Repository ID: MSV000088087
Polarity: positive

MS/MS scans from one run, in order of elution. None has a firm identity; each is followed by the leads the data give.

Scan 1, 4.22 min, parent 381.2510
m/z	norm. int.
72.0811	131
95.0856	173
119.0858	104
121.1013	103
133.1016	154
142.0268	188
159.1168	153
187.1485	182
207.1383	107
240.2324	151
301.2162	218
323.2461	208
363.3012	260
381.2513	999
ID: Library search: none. No formula scored well. Losses from the precursor: C2H8NO4P to 240.2324. Low-mass fragments fit 159.1168 C12H15+, 133.1016 C10H13+, 121.1013 C9H13+, 119.0858 C9H11+, 95.0856 C7H11+, 72.0811 C4H10N+.

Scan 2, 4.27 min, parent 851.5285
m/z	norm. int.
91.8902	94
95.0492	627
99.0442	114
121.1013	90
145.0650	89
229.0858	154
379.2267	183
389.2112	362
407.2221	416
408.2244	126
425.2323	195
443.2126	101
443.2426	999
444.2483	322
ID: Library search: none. No formula scored well. Low-mass fragments fit 121.1013 C9H13+, 99.0442 C5H7O2+, 95.0492 C6H7O+.

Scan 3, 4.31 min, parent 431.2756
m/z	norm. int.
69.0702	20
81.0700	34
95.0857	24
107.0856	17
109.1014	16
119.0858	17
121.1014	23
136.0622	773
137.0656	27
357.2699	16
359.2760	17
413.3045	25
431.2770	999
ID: Tentative composition C24H40NaO5+. A better scan would help confirm this.
